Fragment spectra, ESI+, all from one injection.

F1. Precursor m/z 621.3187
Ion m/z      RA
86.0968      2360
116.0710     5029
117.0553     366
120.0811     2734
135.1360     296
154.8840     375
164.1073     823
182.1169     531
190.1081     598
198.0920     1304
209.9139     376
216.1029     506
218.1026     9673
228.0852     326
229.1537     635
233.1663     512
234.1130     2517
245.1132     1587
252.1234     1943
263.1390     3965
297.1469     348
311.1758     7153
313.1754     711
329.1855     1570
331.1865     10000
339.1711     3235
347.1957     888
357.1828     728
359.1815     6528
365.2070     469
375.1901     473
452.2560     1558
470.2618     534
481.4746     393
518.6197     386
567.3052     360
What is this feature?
Fragments with one fitting formula: 164.1073 C10H14NO+, 120.0811 C8H10N+, 116.0710 C5H10NO2+, 86.0968 C5H12N+. Possible markers: 120.0811 (phenylalanine immonium), 86.0968 (leucine or isoleucine immonium). Retention time: 5.0 min.

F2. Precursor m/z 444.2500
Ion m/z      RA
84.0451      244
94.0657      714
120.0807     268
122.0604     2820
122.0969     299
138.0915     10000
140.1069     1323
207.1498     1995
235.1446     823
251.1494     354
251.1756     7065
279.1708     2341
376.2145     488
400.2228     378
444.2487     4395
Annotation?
Formula candidates: C24H34N3O5+ (score 0.71, explains 97%). Top candidate: [M+H]+ of C24H33N3O5. Under C24H34N3O5+: main product ions: 279.1708 C15H23N2O3+, 251.1756 C14H23N2O2+, 235.1446 C13H19N2O2+, 207.1498 C12H19N2O+, 140.1069 C8H14NO+, 138.0915 C8H12NO+, 122.0604 C7H8NO+, 94.0657 C6H8N+. Retention time: 6.9 min.

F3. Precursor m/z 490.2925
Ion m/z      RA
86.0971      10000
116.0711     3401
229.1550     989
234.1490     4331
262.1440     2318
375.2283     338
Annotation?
Ion C26H40N3O6+, likely [M+H]+ of C26H39N3O6; structure open. Likely class: Carboxylic acids and derivatives. Estimated probability 0.86. Retention time: 6.6 min.
Annotated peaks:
  262.1440 = C15H20NO3+
  234.1490 = C14H20NO2+
  229.1550 = C11H21N2O3+
  116.0711 = C5H10NO2+
  86.0971 = C5H12N+

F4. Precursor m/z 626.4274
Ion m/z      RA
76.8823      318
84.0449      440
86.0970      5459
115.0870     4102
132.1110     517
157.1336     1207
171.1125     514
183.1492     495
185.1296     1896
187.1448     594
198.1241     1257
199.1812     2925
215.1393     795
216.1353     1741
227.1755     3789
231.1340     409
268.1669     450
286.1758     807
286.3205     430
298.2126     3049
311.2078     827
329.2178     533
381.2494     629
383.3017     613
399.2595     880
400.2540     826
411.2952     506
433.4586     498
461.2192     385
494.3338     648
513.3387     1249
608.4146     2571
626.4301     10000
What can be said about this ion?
Fragments with one fitting formula: 157.1336 C8H17N2O+, 115.0870 C5H11N2O+, 86.0970 C5H12N+, 84.0449 C4H6NO+. Possible markers: 86.0970 (leucine or isoleucine immonium). Retention time: 5.6 min.

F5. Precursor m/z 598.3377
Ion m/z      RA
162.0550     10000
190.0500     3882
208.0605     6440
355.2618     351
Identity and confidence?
Formula candidates: C34H48NO8+ (score 0.77, explains 93%). Under C34H48NO8+: fragment formulas: 208.0605 C10H10NO4+, 190.0500 C10H8NO3+, 162.0550 C9H8NO2+. Retention time: 8.0 min.

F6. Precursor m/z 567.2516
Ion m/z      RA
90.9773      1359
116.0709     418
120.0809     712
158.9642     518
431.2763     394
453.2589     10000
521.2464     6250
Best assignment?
Mass differences fit CH2O2 to 521.2464. Fragments with one fitting formula: 120.0809 C8H10N+. Retention time: 6.7 min.

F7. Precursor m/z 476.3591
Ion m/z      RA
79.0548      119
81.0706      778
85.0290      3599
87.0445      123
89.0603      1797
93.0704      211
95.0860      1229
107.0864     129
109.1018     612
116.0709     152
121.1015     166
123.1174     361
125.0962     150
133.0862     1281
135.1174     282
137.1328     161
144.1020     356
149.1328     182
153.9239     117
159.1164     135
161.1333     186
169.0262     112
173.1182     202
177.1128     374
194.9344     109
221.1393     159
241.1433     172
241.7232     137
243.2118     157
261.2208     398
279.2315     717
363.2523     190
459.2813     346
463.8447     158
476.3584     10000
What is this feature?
Formula candidates: C25H50NO7+ (score 0.65, explains 83%). Under C25H50NO7+: fragments: 243.2118 C18H27+, 241.1433 C13H21O4+, 173.1182 C9H17O3+, 161.1333 C12H17+, 149.1328 C11H17+, 137.1328 C10H17+, 135.1174 C10H15+, 125.0962 C8H13O+, 123.1174 C9H15+, 121.1015 C9H13+, 109.1018 C8H13+, 95.0860 C7H11+, 93.0704 C7H9+, 85.0290 C4H5O2+, 81.0706 C6H9+. Retention time: 5.5 min.

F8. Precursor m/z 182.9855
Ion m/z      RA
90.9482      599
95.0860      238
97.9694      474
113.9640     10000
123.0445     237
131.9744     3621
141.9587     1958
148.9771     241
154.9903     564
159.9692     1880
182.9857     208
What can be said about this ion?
Reads as inorganic or metal-containing ion. Estimated probability 0.80. Retention time: 7.6 min.

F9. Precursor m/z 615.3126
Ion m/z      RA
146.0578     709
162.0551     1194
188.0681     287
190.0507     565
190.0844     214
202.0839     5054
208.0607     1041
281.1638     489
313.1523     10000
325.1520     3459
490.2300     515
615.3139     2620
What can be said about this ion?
[M+Na]+ of C33H44N4O6, probably Urobilinogen, CCC1=C(C)C(Cc2[nH]c(Cc3[nH]c(CC4NC(=O)C(C)=C4CC)c(C)c3CCC(=O)O)c(CCC(=O)O)c2C)NC1=O. Likely class: Tetrapyrroles and derivatives. Estimated probability 0.73. Retention time: 7.6 min.
Annotated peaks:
  615.3139 = C33H44N4NaO6+ (precursor)
  281.1638 = C16H22N2NaO+
  208.0607 = C10H10NO4+
  202.0839 = C10H13NNaO2+
  190.0507 = C10H8NO3+
  162.0551 = C9H8NO2+
  146.0578 = C7H9NNaO+
Structure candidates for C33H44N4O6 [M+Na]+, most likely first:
  Urobilinogen, CCC1=C(C)C(Cc2[nH]c(Cc3[nH]c(CC4NC(=O)C(C)=C4CC)c(C)c3CCC(=O)O)c(CCC(=O)O)c2C)NC1=O (0.73)
  CCC1=C(C)C(Cc2[nH]c(Cc3[nH]c(CC4NC(=O)C(CC)=C4C)c(C)c3CCC(=O)O)c(CCC(=O)O)c2C)NC1=O (0.08)
  not listed (0.19)

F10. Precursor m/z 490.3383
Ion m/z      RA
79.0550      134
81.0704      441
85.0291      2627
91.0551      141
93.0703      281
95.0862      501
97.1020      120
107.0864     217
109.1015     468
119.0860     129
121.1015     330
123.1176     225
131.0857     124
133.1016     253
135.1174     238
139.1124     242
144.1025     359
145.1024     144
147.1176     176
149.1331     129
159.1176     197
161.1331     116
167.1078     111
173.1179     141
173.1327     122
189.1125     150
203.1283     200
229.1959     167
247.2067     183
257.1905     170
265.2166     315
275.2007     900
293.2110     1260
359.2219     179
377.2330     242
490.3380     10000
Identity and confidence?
Tentatively the lipid CAR 18:1;O4 (C25H47NO8, [M+H]+). Estimated probability 0.84. Retention time: 5.5 min.
Annotated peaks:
  490.3380 = C25H48NO8+ (precursor)
  377.2330 = C22H33O5+
  359.2219 = C22H31O4+
  265.2166 = C17H29O2+
  257.1905 = C18H25O+
  247.2067 = C17H27O+
  229.1959 = C17H25+
  203.1283 = C10H19O4+
  189.1125 = C9H17O4+
  173.1327 = C13H17+
  173.1179 = C9H17O3+
  167.1078 = C10H15O2+
  161.1331 = C12H17+
  159.1176 = C12H15+
  149.1331 = C11H17+
  147.1176 = C11H15+
  145.1024 = C11H13+
  144.1025 = C7H14NO2+
  139.1124 = C9H15O+
  135.1174 = C10H15+
  133.1016 = C10H13+
  131.0857 = C10H11+
  123.1176 = C9H15+
  121.1015 = C9H13+
  119.0860 = C9H11+
  109.1015 = C8H13+
  107.0864 = C8H11+
  97.1020 = C7H13+
  95.0862 = C7H11+
  93.0703 = C7H9+
  91.0551 = C7H7+
  85.0291 = C4H5O2+
  81.0704 = C6H9+
  79.0550 = C6H7+

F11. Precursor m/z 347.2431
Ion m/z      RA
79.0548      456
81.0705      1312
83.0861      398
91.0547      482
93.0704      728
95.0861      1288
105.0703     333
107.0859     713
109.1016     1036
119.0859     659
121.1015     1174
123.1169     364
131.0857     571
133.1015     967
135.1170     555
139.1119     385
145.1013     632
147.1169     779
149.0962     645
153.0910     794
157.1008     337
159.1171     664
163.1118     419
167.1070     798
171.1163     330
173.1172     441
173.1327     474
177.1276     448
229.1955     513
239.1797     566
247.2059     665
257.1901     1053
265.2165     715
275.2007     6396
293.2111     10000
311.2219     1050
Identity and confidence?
Ion C18H35O6+, likely [M+H]+ of C18H34O6; structure open. Likely class: Fatty Acyls. Estimated probability 0.99. Retention time: 6.3 min.
Annotated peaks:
  311.2219 = C18H31O4+ loss of 2 H2O
  293.2111 = C18H29O3+ loss of 3 H2O
  275.2007 = C18H27O2+ loss of H8O4
  265.2165 = C17H29O2+ loss of CH6O4
  257.1901 = C18H25O+ loss of H10O5
  247.2059 = C17H27O+
  229.1955 = C17H25+
  177.1276 = C12H17O+
  173.1327 = C13H17+
  173.1172 = C9H17O3+
  167.1070 = C10H15O2+
  163.1118 = C11H15O+
  159.1171 = C12H15+
  153.0910 = C9H13O2+
  149.0962 = C10H13O+
  147.1169 = C11H15+
  145.1013 = C11H13+
  135.1170 = C10H15+
  133.1015 = C10H13+
  131.0857 = C10H11+
  121.1015 = C9H13+
  119.0859 = C9H11+
  109.1016 = C8H13+
  107.0859 = C8H11+
  95.0861 = C7H11+
  93.0704 = C7H9+
  91.0547 = C7H7+
  81.0705 = C6H9+
  79.0548 = C6H7+
Structure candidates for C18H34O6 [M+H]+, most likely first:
  Phloionic acid, O=C(O)CCCCCCCC(O)C(O)CCCCCCCC(=O)O (0.30)
  not listed (0.70)

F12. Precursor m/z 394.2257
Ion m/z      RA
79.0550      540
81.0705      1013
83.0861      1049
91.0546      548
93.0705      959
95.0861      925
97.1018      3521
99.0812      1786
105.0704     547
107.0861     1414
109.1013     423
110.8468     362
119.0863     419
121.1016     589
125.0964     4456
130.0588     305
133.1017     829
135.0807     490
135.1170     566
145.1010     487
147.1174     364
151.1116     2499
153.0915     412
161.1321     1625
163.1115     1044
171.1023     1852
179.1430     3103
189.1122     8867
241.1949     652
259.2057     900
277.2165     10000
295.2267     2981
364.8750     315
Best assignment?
Fragments with one fitting formula: 171.1023 C9H15O3+, 135.1170 C10H15+, 133.1017 C10H13+, 125.0964 C8H13O+, 121.1016 C9H13+, 107.0861 C8H11+, 105.0704 C8H9+, 99.0812 C6H11O+, 97.1018 C7H13+, 95.0861 C7H11+, 93.0705 C7H9+, 91.0546 C7H7+, 83.0861 C6H11+, 81.0705 C6H9+, 79.0550 C6H7+. Retention time: 6.5 min.

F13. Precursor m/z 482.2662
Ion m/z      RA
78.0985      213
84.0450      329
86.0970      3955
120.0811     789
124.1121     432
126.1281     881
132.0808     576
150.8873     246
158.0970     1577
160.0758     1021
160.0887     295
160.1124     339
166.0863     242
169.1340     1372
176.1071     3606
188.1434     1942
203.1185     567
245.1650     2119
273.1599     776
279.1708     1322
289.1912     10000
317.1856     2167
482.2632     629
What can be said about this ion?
Fragments with one fitting formula: 169.1340 C9H17N2O+, 158.0970 C11H12N+, 132.0808 C9H10N+, 126.1281 C8H16N+, 120.0811 C8H10N+, 86.0970 C5H12N+. Possible markers: 86.0970 (leucine or isoleucine immonium). Retention time: 7.0 min.

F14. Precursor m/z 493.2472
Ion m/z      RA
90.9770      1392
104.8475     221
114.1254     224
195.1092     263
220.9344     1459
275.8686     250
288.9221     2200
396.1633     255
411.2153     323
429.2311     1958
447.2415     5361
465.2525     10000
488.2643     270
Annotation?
Mass differences fit CO to 465.2525, CH2O2 to 447.2415, CH2O2 + H2O to 429.2311. Retention time: 6.7 min.

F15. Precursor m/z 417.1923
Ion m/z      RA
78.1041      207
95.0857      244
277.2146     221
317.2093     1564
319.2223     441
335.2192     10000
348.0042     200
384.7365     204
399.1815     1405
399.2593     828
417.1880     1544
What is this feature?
Ion C18H34NaO7S+, likely [M+Na]+ of C18H34O7S; structure open. This ion alone may not settle the call. Estimated probability 0.72. Retention time: 6.2 min.
Annotated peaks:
  417.1880 = C18H34NaO7S+ (precursor)
  399.1815 = C18H32NaO6S+ loss of H2O
  335.2192 = C18H32NaO4+ loss of H2O3S

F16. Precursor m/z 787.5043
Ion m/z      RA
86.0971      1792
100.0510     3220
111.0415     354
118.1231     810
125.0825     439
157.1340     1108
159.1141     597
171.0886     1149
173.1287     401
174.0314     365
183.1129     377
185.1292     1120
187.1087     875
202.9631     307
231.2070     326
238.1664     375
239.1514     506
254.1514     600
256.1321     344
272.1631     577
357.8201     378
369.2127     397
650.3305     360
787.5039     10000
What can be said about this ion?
Fragments with one fitting formula: 173.1287 C8H17N2O2+, 157.1340 C8H17N2O+, 125.0825 C5H9N4+, 118.1231 C6H16NO+, 100.0510 C3H6N3O+, 86.0971 C5H12N+. Possible markers: 86.0971 (leucine or isoleucine immonium). Retention time: 5.6 min.

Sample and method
Organism: Mus musculus
Mass spectrometer: Q Exactive
Preparation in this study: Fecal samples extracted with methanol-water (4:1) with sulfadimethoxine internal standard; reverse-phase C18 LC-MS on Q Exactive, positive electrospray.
Extract: methanol-water (4:1)
Health: healthy
Method: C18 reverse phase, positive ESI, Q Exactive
Material: feces
Data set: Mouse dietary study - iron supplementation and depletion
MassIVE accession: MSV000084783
